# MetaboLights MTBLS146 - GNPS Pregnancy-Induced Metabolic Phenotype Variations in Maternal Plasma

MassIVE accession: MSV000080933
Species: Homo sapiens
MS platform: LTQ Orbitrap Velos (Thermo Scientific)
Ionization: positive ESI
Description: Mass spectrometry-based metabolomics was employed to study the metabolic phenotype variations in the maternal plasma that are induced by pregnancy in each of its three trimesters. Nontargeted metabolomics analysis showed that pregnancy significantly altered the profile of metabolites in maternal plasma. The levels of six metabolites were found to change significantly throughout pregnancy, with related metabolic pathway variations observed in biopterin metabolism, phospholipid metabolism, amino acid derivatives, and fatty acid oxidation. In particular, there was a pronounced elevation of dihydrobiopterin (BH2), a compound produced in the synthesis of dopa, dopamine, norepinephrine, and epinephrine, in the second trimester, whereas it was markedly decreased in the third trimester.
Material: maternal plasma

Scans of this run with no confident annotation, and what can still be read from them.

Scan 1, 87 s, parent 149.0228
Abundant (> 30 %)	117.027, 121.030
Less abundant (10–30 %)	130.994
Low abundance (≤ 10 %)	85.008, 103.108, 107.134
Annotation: Tentative composition C8H5O3+. This scan alone may not settle the call. Some main peaks are unassigned, so the spectrum may be mixed.

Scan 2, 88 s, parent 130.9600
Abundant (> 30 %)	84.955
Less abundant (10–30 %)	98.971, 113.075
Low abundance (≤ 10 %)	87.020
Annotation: Reads as inorganic or metal-containing ion.

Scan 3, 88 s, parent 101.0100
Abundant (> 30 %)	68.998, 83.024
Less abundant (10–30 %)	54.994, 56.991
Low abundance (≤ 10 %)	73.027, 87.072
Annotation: Reads as inorganic or metal-containing ion. This scan alone may not settle the call.

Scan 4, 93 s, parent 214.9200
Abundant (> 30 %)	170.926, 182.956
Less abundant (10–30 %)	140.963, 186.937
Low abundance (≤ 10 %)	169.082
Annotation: Reads as inorganic or metal-containing ion.

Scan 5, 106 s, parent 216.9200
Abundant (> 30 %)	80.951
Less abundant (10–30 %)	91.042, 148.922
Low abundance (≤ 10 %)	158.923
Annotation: Reads as inorganic or metal-containing ion.

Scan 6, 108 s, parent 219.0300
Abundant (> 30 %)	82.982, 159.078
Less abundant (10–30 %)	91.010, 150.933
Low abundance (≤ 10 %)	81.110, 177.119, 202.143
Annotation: Reads as inorganic or metal-containing ion. This scan alone may not settle the call.

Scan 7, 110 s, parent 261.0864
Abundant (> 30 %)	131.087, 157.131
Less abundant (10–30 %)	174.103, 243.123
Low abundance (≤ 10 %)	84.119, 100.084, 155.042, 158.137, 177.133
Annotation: Ion formula C8H18N2NaO4S+; adduct and structure open. This scan alone may not settle the call.

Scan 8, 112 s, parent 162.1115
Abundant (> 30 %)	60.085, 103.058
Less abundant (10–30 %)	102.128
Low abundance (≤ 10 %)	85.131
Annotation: Tentative composition C7H16NO3+. This scan alone may not settle the call. Some main peaks are unassigned, so the spectrum may be mixed.

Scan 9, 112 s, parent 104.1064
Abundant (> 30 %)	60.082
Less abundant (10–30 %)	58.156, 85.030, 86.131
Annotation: Tentative composition C5H14NO+. Some main peaks are unassigned, so the spectrum may be mixed.

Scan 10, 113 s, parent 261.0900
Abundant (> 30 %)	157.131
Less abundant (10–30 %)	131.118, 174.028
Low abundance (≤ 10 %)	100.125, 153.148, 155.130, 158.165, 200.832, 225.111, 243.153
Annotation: Tentative composition C8H18N2NaO4S+. This scan alone may not settle the call.

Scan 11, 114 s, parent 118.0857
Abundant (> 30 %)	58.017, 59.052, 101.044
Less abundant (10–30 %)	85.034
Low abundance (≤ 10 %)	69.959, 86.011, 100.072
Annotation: Tentative composition C5H12NO2+. Some main peaks are unassigned, so the spectrum may be mixed.

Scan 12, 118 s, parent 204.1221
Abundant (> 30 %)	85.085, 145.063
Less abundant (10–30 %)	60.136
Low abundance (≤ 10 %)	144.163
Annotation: Ion formula C9H18NO4+; adduct and structure open. This scan alone may not settle the call.

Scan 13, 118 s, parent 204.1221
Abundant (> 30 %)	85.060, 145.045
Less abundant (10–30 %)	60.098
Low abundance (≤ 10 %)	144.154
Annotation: Ion formula C9H18NO4+; adduct and structure open. This scan alone may not settle the call. Some main peaks are unassigned, so the spectrum may be mixed.

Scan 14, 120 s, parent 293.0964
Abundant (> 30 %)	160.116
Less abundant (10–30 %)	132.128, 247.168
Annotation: Ion formula C10H17N2O8+; adduct and structure open. This scan alone may not settle the call. Some main peaks are unassigned, so the spectrum may be mixed.

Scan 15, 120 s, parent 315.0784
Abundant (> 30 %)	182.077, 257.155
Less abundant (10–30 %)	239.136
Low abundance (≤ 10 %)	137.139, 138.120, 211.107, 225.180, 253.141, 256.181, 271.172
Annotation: Tentative composition C10H16N2NaO8+. This scan alone may not settle the call. Some main peaks are unassigned, so the spectrum may be mixed.
